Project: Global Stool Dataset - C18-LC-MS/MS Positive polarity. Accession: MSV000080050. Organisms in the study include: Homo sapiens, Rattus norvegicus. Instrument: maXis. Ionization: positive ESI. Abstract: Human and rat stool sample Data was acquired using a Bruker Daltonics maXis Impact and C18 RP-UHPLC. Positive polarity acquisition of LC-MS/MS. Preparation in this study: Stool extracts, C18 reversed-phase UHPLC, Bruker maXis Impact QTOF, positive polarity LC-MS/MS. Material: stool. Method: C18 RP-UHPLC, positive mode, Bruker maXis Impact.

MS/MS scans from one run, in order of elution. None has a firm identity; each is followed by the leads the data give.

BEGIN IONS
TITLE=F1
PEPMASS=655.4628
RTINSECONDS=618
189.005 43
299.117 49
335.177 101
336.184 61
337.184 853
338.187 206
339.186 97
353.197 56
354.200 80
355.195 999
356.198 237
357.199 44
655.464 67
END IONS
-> Candidate ion formulas, none certain: C37H67O7S+ 0.09.

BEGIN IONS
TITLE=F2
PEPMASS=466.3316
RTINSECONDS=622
108.100 114
148.130 143
155.011 201 C3H8O5P+
163.113 140 C11H15O+
165.089 189
182.015 108
203.063 114
224.063 108
266.223 106
276.984 112
294.318 999 C20H40N+
295.322 424
312.326 343 C20H42NO+
321.223 108 C16H34O4P+
355.188 115
392.295 131 C20H43NO4P+ (C3H6O2 lost)
393.296 112
464.336 128
END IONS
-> Ion formula probably C23H49NO6P+. Likely class: Glycerophospholipids. (p = 0.89)

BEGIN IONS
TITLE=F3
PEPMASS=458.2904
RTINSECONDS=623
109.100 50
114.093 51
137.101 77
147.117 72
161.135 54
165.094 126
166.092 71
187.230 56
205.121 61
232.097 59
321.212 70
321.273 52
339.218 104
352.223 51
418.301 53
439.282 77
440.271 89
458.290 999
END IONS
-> Composition C25H41NNaO5+; not identified further. Another ion of the same compound would help confirm this.

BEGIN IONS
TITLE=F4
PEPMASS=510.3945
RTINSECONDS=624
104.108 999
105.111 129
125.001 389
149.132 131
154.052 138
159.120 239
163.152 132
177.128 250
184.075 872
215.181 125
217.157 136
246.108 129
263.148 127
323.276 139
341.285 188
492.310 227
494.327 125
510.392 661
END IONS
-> Composition C26H57NO6P+; not identified further.

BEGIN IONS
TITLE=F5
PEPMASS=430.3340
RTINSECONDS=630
120.082 560
121.085 105
131.049 139 C9H7O+
133.103 96 C10H13+
137.098 125 C9H13O+
149.098 115 C10H13O+
151.076 107 C9H11O2+
165.091 999 C10H13O2+
166.088 371 C9H12NO2+
167.095 108
191.105 91 C12H15O2+
193.123 81 C12H17O2+
205.123 93 C13H17O2+
331.005 69
396.252 97
414.268 105
415.268 88
428.374 94
END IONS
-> Ion formula probably C27H44NO3+. (p = 0.90)

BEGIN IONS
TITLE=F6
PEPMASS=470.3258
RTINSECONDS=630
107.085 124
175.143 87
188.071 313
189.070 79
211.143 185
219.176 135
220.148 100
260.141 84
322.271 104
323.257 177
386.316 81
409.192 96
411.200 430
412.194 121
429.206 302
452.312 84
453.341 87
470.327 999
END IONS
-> Ion formula probably C27H45NNaO4+. This scan alone may not settle the call.

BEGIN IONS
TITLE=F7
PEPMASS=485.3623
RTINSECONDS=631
95.086 229 C7H11+
107.088 175
135.119 168 C10H15+
161.132 134 C12H17+
163.147 165
175.150 176 C13H19+
177.162 119 C13H21+
185.134 142 C14H17+
187.074 118 C12H11O2+
203.180 190 C15H23+
215.183 154
219.176 142 C15H23O+
221.195 122
229.196 186 C17H25+
321.285 120
423.365 125 C30H47O+ (CH2O3 lost)
424.363 117
485.363 999 C31H49O4+ precursor
END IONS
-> Ion formula probably C31H49O4+. (p = 0.53).
Ranked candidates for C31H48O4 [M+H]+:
  COC(=O)C12CCC3(C)C(CCC4C5(C)CCC(O)C(C)(C)C5CCC43C)C1=C(C(C)C)C(=O)C2 21%
  other 79%

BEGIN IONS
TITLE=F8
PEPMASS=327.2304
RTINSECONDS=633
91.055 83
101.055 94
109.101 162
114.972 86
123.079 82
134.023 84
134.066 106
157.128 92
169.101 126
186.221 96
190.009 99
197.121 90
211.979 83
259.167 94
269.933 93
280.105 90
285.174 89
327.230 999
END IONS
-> Ion formula probably C20H32NaO2+. This scan alone may not settle the call.

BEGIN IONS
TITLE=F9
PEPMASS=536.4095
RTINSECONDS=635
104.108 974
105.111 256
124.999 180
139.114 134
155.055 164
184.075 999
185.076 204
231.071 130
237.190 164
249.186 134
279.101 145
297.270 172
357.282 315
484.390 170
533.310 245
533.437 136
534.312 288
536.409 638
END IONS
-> Composition C28H59NO6P+; not identified further. This scan alone may not settle the call.

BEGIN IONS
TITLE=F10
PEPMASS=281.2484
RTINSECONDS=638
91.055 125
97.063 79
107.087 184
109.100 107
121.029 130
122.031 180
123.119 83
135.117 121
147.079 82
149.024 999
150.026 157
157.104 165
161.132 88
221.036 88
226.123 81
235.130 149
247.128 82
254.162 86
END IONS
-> Composition C18H33O2+; not identified further. This scan alone may not settle the call. Some main peaks are unassigned, so the spectrum may be mixed.

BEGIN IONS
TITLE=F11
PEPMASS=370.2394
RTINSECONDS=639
122.069 80
131.050 116 C9H7O+
133.101 74 C10H13+
135.045 999 C8H7O2+
136.048 82
137.060 74 C8H9O2+
139.978 72
145.070 72
155.095 76
159.038 114
173.058 72
180.134 71
225.081 77
248.202 97 C16H26NO+
260.135 83
285.149 109 C18H21O3+ (C5H11N lost)
327.230 82 C22H31O2+ (HNCO lost)
370.238 379 C23H32NO3+ precursor
END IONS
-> Ion formula probably C23H32NO3+. (p = 0.52)

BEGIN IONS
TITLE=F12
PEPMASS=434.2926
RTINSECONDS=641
109.103 208 C8H13+
136.040 999 C7H6NO2+
137.060 209 C8H9O2+
141.129 296 C9H17O+
149.021 129
149.135 180
151.080 139
152.080 190
154.050 847 C7H8NO3+
154.076 128
155.055 201
173.134 234 C13H17+
177.092 288 C11H13O2+
245.226 245 C18H29+
253.254 342 C17H33O+
293.189 178
311.168 149
416.284 296 C25H38NO4+ (H2O lost)
END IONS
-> Ion formula probably C25H40NO5+. (p = 0.89).
Ranked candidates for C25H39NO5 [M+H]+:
  3-Nitrobenzyl 3-oxooctadecanoate, CCCCCCCCCCCCCCCC(=O)CC(=O)OCc1cccc([N+](=O)[O-])c1 23%
  other 77%

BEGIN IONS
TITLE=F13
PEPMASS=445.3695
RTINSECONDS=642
109.065 53 C7H9O+
119.085 50 C9H11+
136.078 114
137.063 60
137.099 113
149.128 50
150.103 59
151.077 104 C9H11O2+
165.092 999 C10H13O2+
166.093 182
197.079 60
205.124 61 C13H17O2+
219.099 50
329.206 52
357.267 57
362.185 51
382.310 57
443.337 54
END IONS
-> Ion formula probably C29H49O3+. (p = 0.54)

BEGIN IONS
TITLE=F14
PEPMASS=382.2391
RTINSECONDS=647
98.061 86 C5H8NO+
103.055 168 C8H7+
126.089 90
129.070 104 C10H9+
131.049 193 C9H7O+
135.044 999 C8H7O2+
135.118 64 C10H15+
149.131 68
155.112 60
157.065 76 C11H9O+
161.062 72 C10H9O2+
171.082 69 C12H11O+
175.078 143 C11H11O2+
187.079 85
201.093 82 C13H13O2+
212.080 75
225.163 77 C17H21+
382.240 696 C24H32NO3+ precursor
END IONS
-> Ion formula probably C24H32NO3+. Likely class: Benzodioxoles. (p = 0.89)

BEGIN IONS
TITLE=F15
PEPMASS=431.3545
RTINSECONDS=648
151.076 999 C9H11O2+
152.079 143
165.093 46 C10H13O2+
191.107 104 C12H15O2+
205.120 63
217.121 40 C14H17O2+
221.118 41 C13H17O3+
231.138 49 C15H19O2+
431.352 54 C28H47O3+ precursor
END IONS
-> Ion C28H47O3+, likely [M+H]+ of C28H46O3; structure open. Likely class: Prenol lipids. (p = 0.83).
Ranked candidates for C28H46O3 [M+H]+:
  Cc1c(O)cc2c(c1C)OC(C)(C(=O)CCC(C)CCCC(C)CCCC(C)C)CC2 (in silico) 8%
  Cc1c(O)cc2c(c1C)OC(C)(CCCC(C)CCCC(C)CCCC(C)C)CC2=O 4%
  other 88%

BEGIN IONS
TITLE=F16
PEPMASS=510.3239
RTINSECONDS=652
121.102 274 C9H13+
135.117 338 C10H15+
136.039 327 C7H6NO2+
147.117 514 C11H15+
149.133 293 C11H17+
154.049 267 C7H8NO3+
159.117 289 C12H15+
161.133 278 C12H17+
187.149 293 C14H19+
201.164 336 C15H21+
215.181 388 C16H23+
218.082 405 C12H12NO3+
236.092 656 C12H14NO4+
321.260 465 C24H33+
339.270 849 C24H35O+
340.271 351
492.313 999 C31H42NO4+ (H2O lost)
493.316 354
END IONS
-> Ion formula probably C31H44NO5+. (p = 0.70).
Ranked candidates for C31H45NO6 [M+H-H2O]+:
  CC(CCC(=O)Nc1ccc(O)c(C(=O)O)c1)C1CCC2C3CCC4CC(O)CCC4(C)C3CC(O)C12C (in silico) 20%
  other 80%

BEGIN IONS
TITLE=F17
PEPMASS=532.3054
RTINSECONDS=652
113.057 39 C4H10NaO2+
131.059 40
187.069 41
199.111 44
208.190 39
211.149 42
233.103 39
233.127 48
267.179 39
333.272 44
353.182 56
403.297 46
444.241 42
482.310 43
514.298 130 C31H41NNaO4+ (H2O lost)
515.293 54
529.348 76
532.306 999 C31H43NNaO5+ precursor
END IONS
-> Ion formula probably C31H43NNaO5+. Another ion of the same compound would help confirm this. (p = 0.69)

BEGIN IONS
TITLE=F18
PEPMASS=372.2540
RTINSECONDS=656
112.075 173 C6H10NO+
128.115 107
135.044 999 C8H7O2+
136.049 270
137.096 70 C9H13O+
139.037 72
147.086 82
161.060 100 C10H9O2+
168.138 140 C10H18NO+
170.080 74
171.014 72
172.118 91
182.153 71 C11H20NO+
223.006 78
241.060 72
250.215 77 C16H28NO+
287.161 71
372.255 354 C23H34NO3+ precursor
END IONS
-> Ion C23H34NO3+, likely [M+H]+ of C23H33NO3; structure open. (p = 0.78)

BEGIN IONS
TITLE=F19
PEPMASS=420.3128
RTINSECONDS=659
92.010 109
119.049 210 C8H7O+
123.046 298 C7H7O2+
136.075 999 C8H10NO+
137.082 154 C5H13O4+
140.067 109
145.109 106
147.044 348 C9H7O2+
165.055 443 C9H9O3+
165.088 121
166.058 172
182.082 328 C9H12NO3+
183.083 138
217.094 107
279.237 113
287.950 107
335.165 115
337.201 112
END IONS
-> [M+H]+ of C25H41NO4; probably Tyr-C16:0, CCCCCCCCCCCCCCCC(=O)NC(Cc1ccc(O)cc1)C(=O)O or a near isomer. Likely class: Carboxylic acids and derivatives. (p = 0.76).
Ranked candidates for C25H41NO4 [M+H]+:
  Tyr-C16:0, CCCCCCCCCCCCCCCC(=O)NC(Cc1ccc(O)cc1)C(=O)O 37%
  ethyl 3-(4-hydroxyphenyl)-2-(tetradecanoylamino)propanoate, CCCCCCCCCCCCCC(=O)NC(Cc1ccc(O)cc1)C(=O)OCC 5%
  other 58%

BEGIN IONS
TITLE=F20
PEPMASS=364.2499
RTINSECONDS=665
97.100 58 C7H13+
108.044 173 C6H6NO+
109.099 58
110.062 92
133.099 83
136.040 999 C7H6NO2+
137.045 105
138.053 109
154.052 71 C7H8NO3+
197.125 59
251.053 64
252.084 61
254.085 58
290.175 59 C17H24NO3+ (C4H10O lost)
340.210 59
346.240 235 C21H32NO3+ (H2O lost)
347.238 64
364.249 473 C21H34NO4+ precursor
END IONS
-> Ion C21H34NO4+, likely [M+H]+ of C21H33NO4; structure open. (p = 0.76).
Ranked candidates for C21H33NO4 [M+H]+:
  2-hydroxy-5-(tetradecanoylamino)benzoic acid, CCCCCCCCCCCCCC(=O)Nc1ccc(O)c(C(=O)O)c1 10%
  other 90%

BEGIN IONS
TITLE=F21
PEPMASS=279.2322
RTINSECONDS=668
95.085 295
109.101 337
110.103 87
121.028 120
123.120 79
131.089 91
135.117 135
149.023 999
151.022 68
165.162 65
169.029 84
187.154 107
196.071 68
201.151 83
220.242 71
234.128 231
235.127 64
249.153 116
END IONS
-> Composition C18H31O2+; not identified further. This scan alone may not settle the call. Some main peaks are unassigned, so the spectrum may be mixed.

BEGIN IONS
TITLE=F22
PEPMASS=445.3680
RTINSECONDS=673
119.049 56 C8H7O+
136.075 166
137.095 62 C9H13O+
147.042 56
151.076 71 C9H11O2+
157.098 49
164.809 47
165.054 135 C9H9O3+
165.091 999 C10H13O2+
166.096 98
177.093 51 C11H13O2+
182.081 177
189.089 57
203.110 115 C13H15O2+
217.121 44 C14H17O2+
231.135 47
233.224 54
339.182 45
END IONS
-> Ion formula probably C29H49O3+. (p = 0.54)

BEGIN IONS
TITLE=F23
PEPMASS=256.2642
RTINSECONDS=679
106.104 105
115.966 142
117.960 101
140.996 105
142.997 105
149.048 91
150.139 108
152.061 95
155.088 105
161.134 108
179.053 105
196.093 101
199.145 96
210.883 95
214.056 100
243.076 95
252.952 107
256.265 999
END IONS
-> Ion formula probably C16H34NO+. This scan alone may not settle the call. Some main peaks are unassigned, so the spectrum may be mixed.

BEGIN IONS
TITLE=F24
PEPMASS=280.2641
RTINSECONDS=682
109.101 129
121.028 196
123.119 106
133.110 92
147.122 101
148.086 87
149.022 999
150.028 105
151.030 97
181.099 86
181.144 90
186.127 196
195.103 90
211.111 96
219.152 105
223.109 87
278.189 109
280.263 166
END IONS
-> Ion formula probably C18H34NO+. This scan alone may not settle the call. Some main peaks are unassigned, so the spectrum may be mixed.

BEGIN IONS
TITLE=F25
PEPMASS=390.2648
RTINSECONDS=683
97.100 248 C7H13+
134.025 242 C7H4NO2+
135.045 182 C8H7O2+
136.040 999 C7H6NO2+
147.118 176 C11H15+
149.132 158 C11H17+
152.035 487 C7H6NO3+
154.050 145 C7H8NO3+
180.031 169 C8H6NO4+
189.092 132 C12H13O2+
218.083 424 C12H12NO3+
232.094 199
246.116 143 C14H16NO3+
260.128 158 C15H18NO3+
261.131 147
354.242 166 C23H32NO2+ (2 H2O lost)
372.250 138
390.267 400 C23H36NO4+ precursor
END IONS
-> Ion formula probably C23H36NO4+. (p = 0.78)
